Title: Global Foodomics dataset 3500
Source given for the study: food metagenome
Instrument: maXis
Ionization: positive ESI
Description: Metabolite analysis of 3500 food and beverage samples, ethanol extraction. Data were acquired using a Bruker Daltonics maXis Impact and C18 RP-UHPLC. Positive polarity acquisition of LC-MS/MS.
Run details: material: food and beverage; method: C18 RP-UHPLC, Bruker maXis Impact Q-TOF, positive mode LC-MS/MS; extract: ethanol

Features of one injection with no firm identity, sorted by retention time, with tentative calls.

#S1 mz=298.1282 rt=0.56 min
87.033;8, 91.055;7 C7H7+, 105.069;6 C8H9+ (loss of C6H11NO6), 107.047;8, 117.069;8 C9H9+ (loss of C5H11NO6), 119.076;7, 120.079;61, 121.065;11 C8H9O+ (loss of C6H11NO5), 130.063;14, 131.055;28, 132.081;32 C9H10N+ (loss of C5H10O6), 137.060;7 C8H9O2+ (loss of C6H11NO4), 144.079;31, 145.082;6, 152.058;7, 156.079;21, 162.091;15 C10H12NO+ (loss of C4H8O5), 166.086;6 C9H12NO2+ (loss of C5H8O4), 170.100;5, 198.093;7, 216.103;25, 234.113;100 C13H16NO3+ (loss of CH2O2 + H2O), 235.120;6, 262.107;30 C14H16NO4+ (loss of 2 H2O), 280.117;11 C14H18NO5+ (loss of H2O)
Assignment: Ion formula probably C14H20NO6+. This ion alone may not settle the call. Confidence 0.62.

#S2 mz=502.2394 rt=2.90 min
95.061;14 C5H7N2+, 112.087;27 C5H10N3+, 145.028;5 C9H5O2+, 177.054;6 C10H9O3+, 218.164;7 C13H20N3+, 236.175;69 C13H22N3O+, 237.175;15, 254.186;100 C13H24N3O2+, 255.188;21, 502.238;13 C22H36N3O10+ precursor
Assignment: Ion formula probably C22H36N3O10+. Confidence 0.50.

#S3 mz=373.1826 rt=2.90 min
145.029;32 C9H5O2+, 163.035;4, 177.055;100 C10H9O3+ (loss of C6H21NaO5), 178.059;16, 195.064;18 C10H11O4+ (loss of C6H19NaO4), 373.183;54 C16H30NaO8+ precursor
Assignment: Ion formula probably C16H30NaO8+. A better scan would help confirm this. Confidence 0.70.

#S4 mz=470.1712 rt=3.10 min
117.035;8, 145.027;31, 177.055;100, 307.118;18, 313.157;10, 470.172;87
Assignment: Likely formula C27H23N3O5 ([M+H]+, ion C27H24N3O5+).

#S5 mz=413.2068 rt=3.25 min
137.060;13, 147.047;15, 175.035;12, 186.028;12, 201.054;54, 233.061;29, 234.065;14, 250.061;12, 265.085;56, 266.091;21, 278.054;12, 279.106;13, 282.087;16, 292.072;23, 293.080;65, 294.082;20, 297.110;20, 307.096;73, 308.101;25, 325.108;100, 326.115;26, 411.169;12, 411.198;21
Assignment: Likely formula C23H28N2O5 ([M+H]+, ion C23H29N2O5+).

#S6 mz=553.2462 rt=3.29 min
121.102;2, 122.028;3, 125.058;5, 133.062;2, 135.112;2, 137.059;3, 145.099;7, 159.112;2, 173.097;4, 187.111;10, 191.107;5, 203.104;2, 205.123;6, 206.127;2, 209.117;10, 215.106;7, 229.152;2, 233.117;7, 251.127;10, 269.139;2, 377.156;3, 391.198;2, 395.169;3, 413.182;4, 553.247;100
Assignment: Fragments with one fitting formula: 135.112 C5H15N2O2+, 121.102 C9H13+. No formula scored well. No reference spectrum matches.

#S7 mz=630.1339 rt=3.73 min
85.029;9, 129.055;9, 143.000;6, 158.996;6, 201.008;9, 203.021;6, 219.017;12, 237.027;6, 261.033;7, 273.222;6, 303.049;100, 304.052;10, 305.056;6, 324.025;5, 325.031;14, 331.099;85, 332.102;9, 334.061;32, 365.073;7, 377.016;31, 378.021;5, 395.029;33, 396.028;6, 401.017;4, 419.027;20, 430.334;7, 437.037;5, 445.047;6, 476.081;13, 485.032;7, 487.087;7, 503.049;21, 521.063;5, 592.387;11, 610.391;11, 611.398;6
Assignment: Fragments with one fitting formula: 129.055 C6H9O3+, 85.029 C4H5O2+. Tentative formulas, best first: C22H34NO16P2+, score 0.12. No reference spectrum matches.

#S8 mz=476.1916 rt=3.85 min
121.065;15 C8H9O+, 122.065;2, 137.095;4, 145.028;20 C9H5O2+, 146.029;2, 174.970;2, 177.055;100 C10H9O3+, 178.057;12, 229.142;16, 230.143;2, 257.137;10 C13H21O5+, 314.139;56 C18H20NO4+ (loss of C6H10O5), 315.142;17, 373.183;7, 391.195;28, 392.199;3, 433.204;85, 434.205;18, 435.214;3
Assignment: Ion formula probably C24H30NO9+. A better scan would help confirm this. Confidence 0.79.

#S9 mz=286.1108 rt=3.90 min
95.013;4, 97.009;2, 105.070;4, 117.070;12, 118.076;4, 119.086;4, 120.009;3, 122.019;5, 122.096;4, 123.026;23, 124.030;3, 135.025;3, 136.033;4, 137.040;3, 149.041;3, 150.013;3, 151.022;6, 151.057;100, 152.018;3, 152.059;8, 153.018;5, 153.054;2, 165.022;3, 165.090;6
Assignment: Fragments with one fitting formula: 117.070 C9H9+. Tentative formulas, best first: C13H20NO4S+, score 0.38. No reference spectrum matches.

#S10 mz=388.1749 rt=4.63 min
155.087;11, 163.038;5 C9H7O3+, 171.044;4, 182.071;7, 183.082;13, 199.074;5 C13H11O2+ (loss of C8H15NO4), 227.070;40 C14H11O3+ (loss of C7H15NO3), 228.082;4, 257.081;100 C15H13O4+ (loss of C6H13NO2), 258.082;19
Assignment: Likely formula C21H22O6 ([M+NH4]+, ion C21H26NO6+). Confidence 0.85.

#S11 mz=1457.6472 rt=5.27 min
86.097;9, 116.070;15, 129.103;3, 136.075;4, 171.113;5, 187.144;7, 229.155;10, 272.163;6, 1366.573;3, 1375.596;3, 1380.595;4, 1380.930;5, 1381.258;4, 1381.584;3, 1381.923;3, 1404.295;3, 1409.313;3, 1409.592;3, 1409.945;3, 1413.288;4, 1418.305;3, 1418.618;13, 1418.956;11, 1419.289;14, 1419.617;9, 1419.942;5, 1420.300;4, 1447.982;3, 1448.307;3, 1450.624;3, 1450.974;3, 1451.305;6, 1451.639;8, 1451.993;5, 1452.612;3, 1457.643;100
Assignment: Fragments with one fitting formula: 171.113 C8H15N2O2+, 136.075 C8H10NO+, 116.070 C5H10NO2+, 86.097 C5H12N+. Possible markers: 136.075 (tyrosine immonium), 86.097 (leucine or isoleucine immonium). No formula scored well. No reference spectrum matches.

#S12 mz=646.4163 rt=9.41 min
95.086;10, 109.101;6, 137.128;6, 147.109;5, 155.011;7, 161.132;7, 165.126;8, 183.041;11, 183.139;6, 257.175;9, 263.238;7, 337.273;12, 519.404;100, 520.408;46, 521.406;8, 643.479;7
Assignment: Fragments with one fitting formula: 161.132 C12H17+, 109.101 C8H13+, 95.086 C7H11+. No formula scored well. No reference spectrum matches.
